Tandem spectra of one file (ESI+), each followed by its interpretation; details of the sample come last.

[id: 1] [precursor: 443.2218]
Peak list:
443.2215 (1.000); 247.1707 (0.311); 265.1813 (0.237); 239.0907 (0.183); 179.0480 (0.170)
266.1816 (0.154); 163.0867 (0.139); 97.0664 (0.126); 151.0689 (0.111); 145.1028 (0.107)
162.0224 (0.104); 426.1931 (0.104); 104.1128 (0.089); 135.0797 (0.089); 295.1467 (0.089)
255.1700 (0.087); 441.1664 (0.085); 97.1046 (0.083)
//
Formula candidates: C21H35N2O6S+, score 0.25. Precursor loses NH3 to 426.1931. By mass alone: 97.0664 C6H9O+. RT = 3.7 min

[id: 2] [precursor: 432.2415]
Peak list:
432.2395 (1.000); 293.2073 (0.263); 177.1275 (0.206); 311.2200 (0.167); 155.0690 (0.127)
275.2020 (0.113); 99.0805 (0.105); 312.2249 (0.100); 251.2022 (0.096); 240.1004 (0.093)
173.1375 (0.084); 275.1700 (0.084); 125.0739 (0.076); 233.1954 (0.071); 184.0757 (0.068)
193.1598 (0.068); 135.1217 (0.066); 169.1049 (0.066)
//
Unassigned. RT = 3.8 min

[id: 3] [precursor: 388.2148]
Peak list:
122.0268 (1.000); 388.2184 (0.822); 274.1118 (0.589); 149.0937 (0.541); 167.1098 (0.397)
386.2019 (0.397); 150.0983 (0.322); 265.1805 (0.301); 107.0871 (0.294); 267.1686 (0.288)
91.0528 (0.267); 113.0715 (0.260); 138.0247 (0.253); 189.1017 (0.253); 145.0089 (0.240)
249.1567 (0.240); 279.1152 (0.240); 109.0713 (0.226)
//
Tentative composition C19H34NO5S+. This scan alone may not settle the call. RT = 3.8 min

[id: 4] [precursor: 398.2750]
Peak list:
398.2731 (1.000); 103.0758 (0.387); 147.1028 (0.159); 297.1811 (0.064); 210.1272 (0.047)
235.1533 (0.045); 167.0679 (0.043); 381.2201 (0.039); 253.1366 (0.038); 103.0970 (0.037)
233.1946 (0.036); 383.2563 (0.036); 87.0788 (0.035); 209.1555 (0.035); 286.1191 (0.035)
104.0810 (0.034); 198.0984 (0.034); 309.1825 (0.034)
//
By mass alone: 103.0970 C3H11N4+. RT = 3.9 min

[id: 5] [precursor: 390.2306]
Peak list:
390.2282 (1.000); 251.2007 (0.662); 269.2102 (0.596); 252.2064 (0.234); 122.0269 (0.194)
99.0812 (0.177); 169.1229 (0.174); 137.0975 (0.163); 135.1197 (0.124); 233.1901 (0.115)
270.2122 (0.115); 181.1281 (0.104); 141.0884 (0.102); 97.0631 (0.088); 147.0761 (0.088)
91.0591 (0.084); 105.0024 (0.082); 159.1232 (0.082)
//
Tentative composition C19H36NO5S+. RT = 4.0 min

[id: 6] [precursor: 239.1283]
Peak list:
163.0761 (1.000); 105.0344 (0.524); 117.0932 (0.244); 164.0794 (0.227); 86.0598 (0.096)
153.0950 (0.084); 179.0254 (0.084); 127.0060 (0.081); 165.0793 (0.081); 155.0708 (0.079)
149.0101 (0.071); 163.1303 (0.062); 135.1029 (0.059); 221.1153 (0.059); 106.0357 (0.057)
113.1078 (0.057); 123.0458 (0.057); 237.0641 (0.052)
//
Likely formula C13H18O4 ([M+H]+, ion C13H19O4+). This scan alone may not settle the call. RT = 4.1 min.
Structure candidates for C13H18O4 [M+H]+, most likely first: 1-(2-hydroxypropoxy)propan-2-yl benzoate, CC(O)COCC(C)OC(=O)c1ccccc1: 17%; 1-(1-hydroxypropan-2-yloxy)propan-2-yl benzoate, CC(CO)OCC(C)OC(=O)c1ccccc1: 4%; other: 79%

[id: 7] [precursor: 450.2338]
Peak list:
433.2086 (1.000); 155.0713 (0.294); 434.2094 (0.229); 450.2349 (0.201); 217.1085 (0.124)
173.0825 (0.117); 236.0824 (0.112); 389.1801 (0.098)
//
[M+NH4]+ of C20H32O10, probably 1,4,7,14,17,20-hexaoxacyclohexacosane-8,13,21,26-tetrone, O=C1CCCCC(=O)OCCOCCOC(=O)CCCCC(=O)OCCOCCO1. Likely class: Carboxylic acids and derivatives. RT = 4.1 min.
Structure candidates for C20H32O10 [M+NH4]+, most likely first: 1,4,7,14,17,20-hexaoxacyclohexacosane-8,13,21,26-tetrone, O=C1CCCCC(=O)OCCOCCOC(=O)CCCCC(=O)OCCOCCO1: 72%; other: 28%

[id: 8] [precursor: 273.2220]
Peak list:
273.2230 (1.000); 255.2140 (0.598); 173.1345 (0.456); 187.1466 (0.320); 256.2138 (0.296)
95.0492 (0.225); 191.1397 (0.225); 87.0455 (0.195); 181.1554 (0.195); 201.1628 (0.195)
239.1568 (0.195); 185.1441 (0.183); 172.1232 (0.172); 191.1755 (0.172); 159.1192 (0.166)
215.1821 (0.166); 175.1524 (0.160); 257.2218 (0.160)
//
Tentative composition C19H29O+. Some main peaks are unassigned, so the spectrum may be mixed. RT = 4.1 min

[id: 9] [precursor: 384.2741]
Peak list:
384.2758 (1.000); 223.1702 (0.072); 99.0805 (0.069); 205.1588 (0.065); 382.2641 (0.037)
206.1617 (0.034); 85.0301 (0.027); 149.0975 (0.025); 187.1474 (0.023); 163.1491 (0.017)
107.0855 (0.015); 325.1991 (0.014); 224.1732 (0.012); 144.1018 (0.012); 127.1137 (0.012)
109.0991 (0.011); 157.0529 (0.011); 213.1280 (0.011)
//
Tentative composition C21H38NO5+. RT = 4.2 min

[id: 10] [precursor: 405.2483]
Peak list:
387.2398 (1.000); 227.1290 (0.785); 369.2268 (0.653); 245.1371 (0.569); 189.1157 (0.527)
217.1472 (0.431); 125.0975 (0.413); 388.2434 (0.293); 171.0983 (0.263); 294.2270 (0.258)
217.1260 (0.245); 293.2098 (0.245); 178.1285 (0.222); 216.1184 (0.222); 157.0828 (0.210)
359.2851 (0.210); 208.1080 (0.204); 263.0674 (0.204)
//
The ion is C20H37O8+. This scan alone may not settle the call. RT = 4.2 min

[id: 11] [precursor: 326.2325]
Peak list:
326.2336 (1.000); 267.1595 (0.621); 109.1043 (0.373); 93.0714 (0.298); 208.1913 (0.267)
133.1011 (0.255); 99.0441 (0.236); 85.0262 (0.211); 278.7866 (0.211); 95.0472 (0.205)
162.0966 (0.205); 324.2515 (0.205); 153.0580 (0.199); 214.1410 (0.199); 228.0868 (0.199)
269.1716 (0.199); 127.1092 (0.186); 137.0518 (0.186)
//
Tentative composition C18H32NO4+. This scan alone may not settle the call. RT = 4.2 min

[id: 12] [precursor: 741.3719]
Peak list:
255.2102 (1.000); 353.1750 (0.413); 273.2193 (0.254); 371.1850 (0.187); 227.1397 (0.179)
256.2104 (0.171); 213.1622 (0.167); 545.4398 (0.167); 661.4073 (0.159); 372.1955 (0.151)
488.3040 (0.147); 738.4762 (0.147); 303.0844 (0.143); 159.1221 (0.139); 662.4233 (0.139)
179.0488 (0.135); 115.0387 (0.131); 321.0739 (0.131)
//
Tentative composition C38H61O10S2+. This ion alone may not settle the call. RT = 4.3 min

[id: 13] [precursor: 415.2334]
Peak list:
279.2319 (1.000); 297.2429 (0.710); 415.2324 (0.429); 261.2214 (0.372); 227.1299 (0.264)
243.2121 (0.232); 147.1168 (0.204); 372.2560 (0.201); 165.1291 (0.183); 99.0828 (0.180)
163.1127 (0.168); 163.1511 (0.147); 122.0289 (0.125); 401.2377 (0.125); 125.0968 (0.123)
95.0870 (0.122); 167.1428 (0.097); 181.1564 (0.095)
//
Tentative composition C21H35O8+. This scan alone may not settle the call. RT = 4.3 min

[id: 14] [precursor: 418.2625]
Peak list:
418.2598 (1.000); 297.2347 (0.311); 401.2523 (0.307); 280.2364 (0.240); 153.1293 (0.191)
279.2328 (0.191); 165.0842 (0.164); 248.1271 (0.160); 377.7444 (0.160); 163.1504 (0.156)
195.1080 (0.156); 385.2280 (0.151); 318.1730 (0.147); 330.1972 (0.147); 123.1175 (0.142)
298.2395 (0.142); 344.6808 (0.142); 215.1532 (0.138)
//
The ion is C21H40NO5S+. This scan alone may not settle the call. RT = 4.4 min

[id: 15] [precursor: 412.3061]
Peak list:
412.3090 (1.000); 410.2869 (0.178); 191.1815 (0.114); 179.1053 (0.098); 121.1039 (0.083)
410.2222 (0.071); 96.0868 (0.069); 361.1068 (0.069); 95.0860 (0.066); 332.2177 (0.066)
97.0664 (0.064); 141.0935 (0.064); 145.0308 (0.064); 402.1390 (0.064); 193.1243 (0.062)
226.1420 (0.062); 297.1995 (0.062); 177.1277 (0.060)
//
Tentative composition C23H42NO5+. RT = 4.4 min

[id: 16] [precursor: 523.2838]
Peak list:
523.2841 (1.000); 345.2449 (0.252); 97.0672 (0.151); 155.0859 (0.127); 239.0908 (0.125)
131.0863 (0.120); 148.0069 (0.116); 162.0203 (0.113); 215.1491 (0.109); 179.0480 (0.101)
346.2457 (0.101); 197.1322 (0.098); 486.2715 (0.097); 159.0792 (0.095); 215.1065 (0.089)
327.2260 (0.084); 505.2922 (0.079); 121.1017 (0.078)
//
Tentative composition C25H44N2NaO6S+. This ion alone may not settle the call. RT = 4.5 min

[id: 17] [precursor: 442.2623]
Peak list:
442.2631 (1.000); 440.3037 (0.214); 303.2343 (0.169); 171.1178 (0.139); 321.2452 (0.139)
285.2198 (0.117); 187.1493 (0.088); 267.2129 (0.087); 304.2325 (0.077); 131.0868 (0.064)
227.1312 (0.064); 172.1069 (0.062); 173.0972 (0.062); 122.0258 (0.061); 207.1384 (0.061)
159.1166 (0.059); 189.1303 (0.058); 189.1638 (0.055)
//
Likely formula C23H39NO5S ([M+H]+, ion C23H40NO5S+). This scan alone may not settle the call. RT = 4.5 min

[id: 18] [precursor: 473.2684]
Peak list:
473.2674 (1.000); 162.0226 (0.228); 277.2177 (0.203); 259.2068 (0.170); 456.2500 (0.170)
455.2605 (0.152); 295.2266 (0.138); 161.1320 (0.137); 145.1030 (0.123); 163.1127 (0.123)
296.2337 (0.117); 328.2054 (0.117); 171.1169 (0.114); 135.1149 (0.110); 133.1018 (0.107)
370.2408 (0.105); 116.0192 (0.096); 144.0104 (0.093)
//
Precursor loses H2O to 455.2605. RT = 4.5 min

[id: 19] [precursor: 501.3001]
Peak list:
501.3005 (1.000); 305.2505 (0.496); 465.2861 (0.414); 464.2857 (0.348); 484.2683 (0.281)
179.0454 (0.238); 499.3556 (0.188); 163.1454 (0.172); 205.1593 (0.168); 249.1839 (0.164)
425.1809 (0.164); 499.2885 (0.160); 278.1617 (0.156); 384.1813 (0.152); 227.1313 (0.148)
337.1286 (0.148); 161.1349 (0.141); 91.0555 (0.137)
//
Tentative composition C25H45N2O6S+. This scan alone may not settle the call. RT = 4.5 min.
Structure candidates for C25H44N2O6S [M+H]+, most likely first: CCCCCCCCCCC=CC=CC(SCC(N)C(=O)NCC(=O)O)C(O)CCCC(=O)O: 22%; other: 78%

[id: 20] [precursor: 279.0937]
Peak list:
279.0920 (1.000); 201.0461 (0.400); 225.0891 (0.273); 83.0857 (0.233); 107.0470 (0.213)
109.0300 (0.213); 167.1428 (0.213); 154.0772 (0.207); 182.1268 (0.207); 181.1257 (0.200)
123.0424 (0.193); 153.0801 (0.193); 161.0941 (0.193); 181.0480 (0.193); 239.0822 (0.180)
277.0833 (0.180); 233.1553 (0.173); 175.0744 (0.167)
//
Tentative composition C18H16OP+. This scan alone may not settle the call. Some main peaks are unassigned, so the spectrum may be mixed. RT = 4.5 min

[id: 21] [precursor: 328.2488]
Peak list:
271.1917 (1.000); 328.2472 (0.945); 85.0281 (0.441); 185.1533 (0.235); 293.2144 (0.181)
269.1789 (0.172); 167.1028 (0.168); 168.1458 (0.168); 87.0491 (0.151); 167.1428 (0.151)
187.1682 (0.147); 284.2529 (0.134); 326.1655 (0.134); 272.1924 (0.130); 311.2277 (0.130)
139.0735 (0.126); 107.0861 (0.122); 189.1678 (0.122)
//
Tentative composition C18H34NO4+. This scan alone may not settle the call. RT = 4.5 min

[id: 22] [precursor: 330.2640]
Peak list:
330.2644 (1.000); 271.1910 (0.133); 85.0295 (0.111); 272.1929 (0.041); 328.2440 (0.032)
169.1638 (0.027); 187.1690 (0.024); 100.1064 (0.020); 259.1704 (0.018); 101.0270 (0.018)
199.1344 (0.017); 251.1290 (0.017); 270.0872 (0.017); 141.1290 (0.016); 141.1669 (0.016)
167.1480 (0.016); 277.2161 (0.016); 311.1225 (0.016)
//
Tentative composition C18H36NO4+. RT = 4.5 min

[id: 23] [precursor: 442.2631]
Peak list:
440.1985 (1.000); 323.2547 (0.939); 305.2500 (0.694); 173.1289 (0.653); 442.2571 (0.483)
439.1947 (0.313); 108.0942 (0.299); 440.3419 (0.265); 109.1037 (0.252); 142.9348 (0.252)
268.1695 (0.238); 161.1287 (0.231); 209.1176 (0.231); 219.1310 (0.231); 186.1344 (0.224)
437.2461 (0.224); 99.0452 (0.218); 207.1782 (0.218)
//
The ion is C23H40NO5S+. This scan alone may not settle the call. RT = 4.5 min

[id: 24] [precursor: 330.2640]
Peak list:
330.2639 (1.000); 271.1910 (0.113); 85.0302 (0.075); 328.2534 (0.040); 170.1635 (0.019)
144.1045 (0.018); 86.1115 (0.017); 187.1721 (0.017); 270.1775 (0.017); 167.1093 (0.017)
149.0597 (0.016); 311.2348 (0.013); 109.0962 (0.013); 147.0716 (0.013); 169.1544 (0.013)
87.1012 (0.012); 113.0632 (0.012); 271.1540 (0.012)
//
Tentative composition C18H36NO4+. RT = 4.6 min

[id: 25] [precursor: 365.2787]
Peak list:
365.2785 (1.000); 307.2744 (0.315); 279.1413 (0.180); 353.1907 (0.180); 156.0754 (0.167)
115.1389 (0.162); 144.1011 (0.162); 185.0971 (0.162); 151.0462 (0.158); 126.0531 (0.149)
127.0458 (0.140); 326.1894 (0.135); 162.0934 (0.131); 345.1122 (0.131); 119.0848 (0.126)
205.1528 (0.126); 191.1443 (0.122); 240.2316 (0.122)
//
Tentative composition C19H38N2NaO3+. This scan alone may not settle the call. RT = 4.7 min

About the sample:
Organism: Homo sapiens
Instrument: maXis
Clinical group: healthy
Method: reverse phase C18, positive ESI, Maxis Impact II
Material: skin swab, armpit
Time: Week 10
Data set: Lululemon clothes study
Tags: clothes, beauty
